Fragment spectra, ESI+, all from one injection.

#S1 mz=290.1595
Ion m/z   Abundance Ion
60.0813   261       C3H10N+
85.0286   999       C4H5O2+
101.0598  328       C5H9O2+
103.0390  47        C4H7O3+
122.0272  54
127.0390  72        C6H7O3+
129.0547  303       C6H9O3+
144.1020  62        C7H14NO2+
185.0810  63        C9H13O4+
213.0758  69        C10H13O5+
231.0866  439       C10H15O6+
290.1596  905       precursor
Assignment: A weak lead: CAR 6:1;O2, C13H23NO6, [M+H]+. Confidence 0.75. RT 1.1 min.

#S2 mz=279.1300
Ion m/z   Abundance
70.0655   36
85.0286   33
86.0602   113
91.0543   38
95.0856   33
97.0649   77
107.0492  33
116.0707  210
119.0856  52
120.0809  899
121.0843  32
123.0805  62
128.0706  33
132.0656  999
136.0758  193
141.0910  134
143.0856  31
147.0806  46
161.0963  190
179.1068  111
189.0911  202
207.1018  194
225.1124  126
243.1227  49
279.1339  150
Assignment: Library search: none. No formula scored well. Low-mass fragments fit 132.0656 C5H10NO3+, 120.0809 C8H10N+, 119.0856 C9H11+, 116.0707 C5H10NO2+, 86.0602 C4H8NO+. RT 1.1 min.

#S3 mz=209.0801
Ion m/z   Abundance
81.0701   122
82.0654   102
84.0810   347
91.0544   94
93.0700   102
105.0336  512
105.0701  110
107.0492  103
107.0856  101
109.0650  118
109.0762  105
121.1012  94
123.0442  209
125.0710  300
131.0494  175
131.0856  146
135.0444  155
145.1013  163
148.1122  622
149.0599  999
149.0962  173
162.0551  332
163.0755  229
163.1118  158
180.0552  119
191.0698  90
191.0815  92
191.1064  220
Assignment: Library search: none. No formula scored well. Precursor loses CH2O2 to 163.0755, C2H4O2 to 149.0599. Low-mass fragments fit 131.0856 C10H11+, 121.1012 C9H13+, 109.0650 C7H9O+, 107.0856 C8H11+, 105.0701 C8H9+, 93.0700 C7H9+, 91.0544 C7H7+, 81.0701 C6H9+. RT 1.1 min.

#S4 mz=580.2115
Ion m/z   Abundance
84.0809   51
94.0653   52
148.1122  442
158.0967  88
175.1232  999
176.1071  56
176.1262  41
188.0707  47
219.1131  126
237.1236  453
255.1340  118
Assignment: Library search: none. No formula scored well. Low-mass fragments fit 158.0967 C11H12N+, 148.1122 C10H14N+, 94.0653 C6H8N+, 84.0809 C5H10N+. RT 1.0 min.

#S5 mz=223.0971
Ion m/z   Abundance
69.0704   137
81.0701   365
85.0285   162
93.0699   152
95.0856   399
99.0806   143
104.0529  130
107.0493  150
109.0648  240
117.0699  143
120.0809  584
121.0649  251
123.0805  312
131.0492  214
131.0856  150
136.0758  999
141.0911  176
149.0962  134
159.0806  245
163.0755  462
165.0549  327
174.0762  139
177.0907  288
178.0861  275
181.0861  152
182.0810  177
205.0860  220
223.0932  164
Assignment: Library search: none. No formula scored well. Precursor loses H2O to 205.0860, CH2O2 to 177.0907, C2H4O2 to 163.0755, CH2O2 + H2O to 159.0806. Low-mass fragments fit 131.0856 C10H11+, 120.0809 C8H10N+, 117.0699 C9H9+, 95.0856 C7H11+, 93.0699 C7H9+, 85.0285 C4H5O2+, 81.0701 C6H9+, 69.0704 C5H9+. RT 1.1 min.

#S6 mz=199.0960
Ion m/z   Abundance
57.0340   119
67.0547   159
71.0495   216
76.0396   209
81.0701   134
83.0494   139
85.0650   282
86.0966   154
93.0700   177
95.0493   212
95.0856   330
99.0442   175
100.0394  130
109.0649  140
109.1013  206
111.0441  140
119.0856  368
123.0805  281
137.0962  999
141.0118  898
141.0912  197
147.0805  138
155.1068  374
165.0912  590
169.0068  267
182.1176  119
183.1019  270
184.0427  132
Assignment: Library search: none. No formula scored well. Precursor loses CO2 to 155.1068, C5H8O4 to 67.0547. Low-mass fragments fit 119.0856 C9H11+, 109.1013 C8H13+, 95.0856 C7H11+, 93.0700 C7H9+, 85.0650 C5H9O+, 83.0494 C5H7O+, 81.0701 C6H9+, 76.0396 C2H6NO2+, 71.0495 C4H7O+, 67.0547 C5H7+, 57.0340 C3H5O+. RT 1.1 min.

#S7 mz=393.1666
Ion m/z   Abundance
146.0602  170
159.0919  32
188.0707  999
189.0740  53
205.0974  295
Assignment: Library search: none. No formula scored well. RT 1.1 min.

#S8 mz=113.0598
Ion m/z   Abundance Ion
55.0548   51        C4H7+
67.0547   200       C5H7+
71.0495   999       C4H7O+
72.0811   311
95.0492   42        C6H7O+
113.0598  59        precursor
Assignment: Likely formula C6H8O2 ([M+H]+, ion C6H9O2+). Confidence 0.76. RT 1.1 min.

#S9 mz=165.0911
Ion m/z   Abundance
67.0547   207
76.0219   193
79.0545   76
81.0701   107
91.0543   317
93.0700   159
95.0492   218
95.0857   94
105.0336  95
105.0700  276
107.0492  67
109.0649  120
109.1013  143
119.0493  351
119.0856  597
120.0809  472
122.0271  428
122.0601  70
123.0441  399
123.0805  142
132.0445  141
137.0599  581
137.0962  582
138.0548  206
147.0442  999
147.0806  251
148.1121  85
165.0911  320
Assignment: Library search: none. No formula scored well. Precursor loses CO to 137.0962, C2H4 to 137.0599, C3H6 to 123.0441, CH2O2 to 119.0856. Low-mass fragments fit 120.0809 C8H10N+, 119.0856 C9H11+, 109.1013 C8H13+, 105.0700 C8H9+, 95.0857 C7H11+, 93.0700 C7H9+, 91.0543 C7H7+, 81.0701 C6H9+, 79.0545 C6H7+, 67.0547 C5H7+. RT 1.1 min.

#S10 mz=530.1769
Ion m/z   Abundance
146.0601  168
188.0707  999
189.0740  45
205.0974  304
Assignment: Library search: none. Formula candidates: C25H28N3O10+, score 0.09. RT 1.0 min.

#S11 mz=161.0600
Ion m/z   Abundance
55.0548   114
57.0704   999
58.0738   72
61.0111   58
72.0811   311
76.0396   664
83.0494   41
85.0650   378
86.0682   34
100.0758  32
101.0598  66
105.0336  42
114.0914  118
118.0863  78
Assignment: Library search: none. No formula scored well. Low-mass fragments fit 85.0650 C5H9O+, 72.0811 C4H10N+, 55.0548 C4H7+. RT 1.0 min.

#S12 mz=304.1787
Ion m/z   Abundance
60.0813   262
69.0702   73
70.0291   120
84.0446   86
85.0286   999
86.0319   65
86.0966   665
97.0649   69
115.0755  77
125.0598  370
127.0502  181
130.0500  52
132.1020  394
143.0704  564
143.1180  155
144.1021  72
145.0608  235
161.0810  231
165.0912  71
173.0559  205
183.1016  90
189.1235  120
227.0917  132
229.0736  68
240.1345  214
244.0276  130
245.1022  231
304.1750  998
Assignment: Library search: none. No formula scored well. Low-mass fragments fit 127.0502 C5H7N2O2+, 86.0966 C5H12N+, 85.0286 C4H5O2+, 84.0446 C4H6NO+, 70.0291 C3H4NO+, 69.0702 C5H9+, 60.0813 C3H10N+. RT 1.1 min.

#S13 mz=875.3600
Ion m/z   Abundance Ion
60.0449   143       C2H6NO+
84.0446   162       C4H6NO+
98.0602   31
121.0285  65        C7H5O2+
126.0551  972       C6H8NO2+
132.1020  113       C6H14NO2+
138.0550  236       C7H8NO2+
144.0656  228       C6H10NO3+
167.0340  55        C8H7O4+
168.0657  112       C8H10NO3+
173.1287  88        C8H17N2O2+
186.0763  408       C8H12NO4+
197.0442  39
201.1234  31
204.0869  999       C8H14NO5+
205.0903  33
219.1343  594       C9H19N2O4+
274.0920  198       C11H16NO7+
292.1023  64        C11H18NO8+
366.1405  63        C14H24NO10+
422.2137  95
Assignment: Tentative composition C34H59N4O22+. Confidence 0.68. RT 1.0 min.

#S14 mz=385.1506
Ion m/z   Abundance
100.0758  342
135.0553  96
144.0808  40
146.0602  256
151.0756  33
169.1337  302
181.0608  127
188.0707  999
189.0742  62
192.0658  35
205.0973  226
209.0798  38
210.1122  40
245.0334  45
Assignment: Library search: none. Formula candidates: C19H21N4O5+, score 0.49. RT 1.2 min.

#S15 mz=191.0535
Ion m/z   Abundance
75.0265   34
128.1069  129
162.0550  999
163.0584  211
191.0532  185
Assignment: Likely Kynurenic acid, O=C(O)c1cc(=O)c2ccccc2[nH]1 (C10H7NO3, [M+H]+). The selected precursor is its M+1 isotope peak. Confidence 0.72. RT 1.1 min.

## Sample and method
Organism: Homo sapiens
Instrument: Q Exactive
This injection: material: urine; extract: methanol; method: C18 positive ESI, Q Exactive; clinical group: healthy
Dataset: Amerindians UrbanizationGradient
Accession: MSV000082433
